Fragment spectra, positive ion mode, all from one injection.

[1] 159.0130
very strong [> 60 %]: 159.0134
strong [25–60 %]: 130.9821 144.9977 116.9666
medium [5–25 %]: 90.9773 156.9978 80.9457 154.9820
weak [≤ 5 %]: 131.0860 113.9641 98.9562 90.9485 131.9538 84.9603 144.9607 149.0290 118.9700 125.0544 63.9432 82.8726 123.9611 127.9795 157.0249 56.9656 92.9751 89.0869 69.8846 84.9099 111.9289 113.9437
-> Likely inorganic or metal-containing ion. (p = 0.80).

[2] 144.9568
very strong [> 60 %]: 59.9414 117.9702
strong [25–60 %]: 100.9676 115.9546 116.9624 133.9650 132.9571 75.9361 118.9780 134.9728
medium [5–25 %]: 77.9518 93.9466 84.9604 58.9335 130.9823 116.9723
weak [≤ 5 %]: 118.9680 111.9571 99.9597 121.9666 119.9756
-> Likely inorganic or metal-containing ion. (p = 0.80).

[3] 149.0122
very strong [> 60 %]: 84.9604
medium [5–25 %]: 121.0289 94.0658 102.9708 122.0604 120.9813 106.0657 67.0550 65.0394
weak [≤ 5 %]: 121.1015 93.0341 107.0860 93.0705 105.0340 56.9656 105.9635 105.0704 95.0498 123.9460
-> Losses from the precursor: C2H6O to 102.9708.

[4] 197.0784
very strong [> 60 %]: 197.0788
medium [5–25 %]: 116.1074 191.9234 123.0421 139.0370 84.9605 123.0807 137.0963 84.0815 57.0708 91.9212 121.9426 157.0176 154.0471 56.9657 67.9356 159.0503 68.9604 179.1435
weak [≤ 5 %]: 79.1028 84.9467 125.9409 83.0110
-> Not annotated.

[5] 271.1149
very strong [> 60 %]: 271.1150 [precursor] 197.0786 [C8H14NaO4+ loss of C3H6O2]
strong [25–60 %]: 123.0419 [C5H8NaO2+] 260.9331
medium [5–25 %]: 83.9869 110.0722 84.9604 195.1108 83.0112 [C2H4NaO2+] 223.9695 260.8819 57.0707 [C4H9+] 105.0520 65.9923
-> Best ion formula, uncertain: C11H20NaO6+. The call may need more than this one scan. (p = 0.57).

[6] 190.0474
very strong [> 60 %]: 190.0476 [precursor]
strong [25–60 %]: 146.0579 [C7H9NNaO+ loss of CO2]
medium [5–25 %]: 84.9605 76.0278 142.9001 150.1023
weak [≤ 5 %]: 67.0796
-> Best ion formula, uncertain: C8H9NNaO3+. (p = 0.65).

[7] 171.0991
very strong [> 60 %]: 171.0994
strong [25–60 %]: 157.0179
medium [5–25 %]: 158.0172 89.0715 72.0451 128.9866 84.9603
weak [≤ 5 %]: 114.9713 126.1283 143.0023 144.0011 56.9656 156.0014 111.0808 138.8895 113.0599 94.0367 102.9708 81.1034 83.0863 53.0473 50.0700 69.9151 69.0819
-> Small ions: 113.0599 C6H9O2+.

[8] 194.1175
very strong [> 60 %]: 194.1179 [precursor]
strong [25–60 %]: 135.0443 [C8H7O2+ loss of C3H9N] 84.9604
medium [5–25 %]: 58.0660 [C3H8N+]
weak [≤ 5 %]: 102.9707 120.9813 107.0496 56.9656 64.9782 184.9792
-> [M]+ of C11H16NO2; best candidate, uncertain: (4-carboxyphenyl)methyl-trimethylazanium, C[N+](C)(C)Cc1ccc(C(=O)O)cc1. (p = 0.53).
Ranked candidates for C11H16NO2 [M]+: (4-carboxyphenyl)methyl-trimethylazanium, C[N+](C)(C)Cc1ccc(C(=O)O)cc1 (53%) | (3-carboxyphenyl)methyl-trimethylazanium, C[N+](C)(C)Cc1cccc(C(=O)O)c1 (5%) | other (42%)

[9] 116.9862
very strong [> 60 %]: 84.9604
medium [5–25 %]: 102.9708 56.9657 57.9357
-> Likely inorganic or metal-containing ion. (p = 0.80).

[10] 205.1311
very strong [> 60 %]: 205.1314 [precursor] 178.1205 [C9H17NNaO+ loss of HCN]
medium [5–25 %]: 84.9604 190.9966 177.0436 195.0544
weak [≤ 5 %]: 149.0236 175.0015 91.9220 91.9194 154.9918 113.0179
-> Best ion formula, uncertain: C10H18N2NaO+. (p = 0.68).

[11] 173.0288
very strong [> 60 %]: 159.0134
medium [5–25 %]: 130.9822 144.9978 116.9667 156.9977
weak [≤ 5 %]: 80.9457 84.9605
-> Likely magnesium adduct ion: MgC4H6N4ONa+. (p = 0.83).

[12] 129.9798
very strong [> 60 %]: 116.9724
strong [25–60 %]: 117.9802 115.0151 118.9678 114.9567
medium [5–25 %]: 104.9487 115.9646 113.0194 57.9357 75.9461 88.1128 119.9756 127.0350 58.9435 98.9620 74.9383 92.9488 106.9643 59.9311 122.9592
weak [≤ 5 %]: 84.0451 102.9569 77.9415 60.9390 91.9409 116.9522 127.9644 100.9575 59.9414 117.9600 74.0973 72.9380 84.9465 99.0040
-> Likely inorganic or metal-containing ion. (p = 0.80).

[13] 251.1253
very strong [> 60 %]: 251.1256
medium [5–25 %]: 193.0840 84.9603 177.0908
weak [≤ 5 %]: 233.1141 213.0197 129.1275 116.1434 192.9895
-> Best ion formula, uncertain: C12H20NaO4+.

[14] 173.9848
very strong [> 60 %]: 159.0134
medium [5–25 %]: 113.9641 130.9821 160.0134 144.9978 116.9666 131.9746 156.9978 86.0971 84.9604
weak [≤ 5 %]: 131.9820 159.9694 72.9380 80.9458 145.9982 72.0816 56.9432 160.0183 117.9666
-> Likely inorganic or metal-containing ion. (p = 0.80).

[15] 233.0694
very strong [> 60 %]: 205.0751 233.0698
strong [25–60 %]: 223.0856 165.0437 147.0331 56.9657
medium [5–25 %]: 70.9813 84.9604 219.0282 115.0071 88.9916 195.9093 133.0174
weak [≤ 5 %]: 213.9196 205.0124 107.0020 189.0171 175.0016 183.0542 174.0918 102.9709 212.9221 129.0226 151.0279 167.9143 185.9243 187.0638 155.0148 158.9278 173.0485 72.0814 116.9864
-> Likely calcium adduct ion: CaC8H17O5+. (p = 0.61).

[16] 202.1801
very strong [> 60 %]: 202.1805 [precursor]
strong [25–60 %]: 102.0919 [C5H12NO+]
medium [5–25 %]: 62.0609 [C2H8NO+] 86.0971 [C5H12N+]
weak [≤ 5 %]: 84.9603 85.0654 [C5H9O+] 123.1173 [C9H15+ loss of C2H9NO2] 126.1280 [C8H16N+ loss of C3H8O2] 175.0275 93.9516 88.9940 62.9131
-> Likely 4-Hydroxy-1-(2-hydroxyethyl)-2,2,6,6-tetramethylpiperidine, CC1(C)CC(O)CC(C)(C)N1CCO (C11H23NO2, [M+H]+). Class: Piperidines. (p = 0.76).
Ranked candidates for C11H23NO2 [M+H]+: 4-Hydroxy-1-(2-hydroxyethyl)-2,2,6,6-tetramethylpiperidine, CC1(C)CC(O)CC(C)(C)N1CCO (76%) | 1-(2-hydroxyethyl)-2,2,5,6-tetramethylpiperidin-4-ol, CC1C(O)CC(C)(C)N(CCO)C1C (4%) | 1-(2-hydroxyethyl)-2,2,5,5-tetramethylpiperidin-4-ol, CC1(C)CN(CCO)C(C)(C)CC1O (4%) | other (16%)

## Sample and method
Mass spectrometer: Q Exactive
Preparation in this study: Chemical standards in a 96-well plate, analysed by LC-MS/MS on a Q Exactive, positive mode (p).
Sample metadata: method: Q Exactive, positive mode, LC-MS/MS; run type: standard
Dataset: MSMS-Chooser - GNPS00006
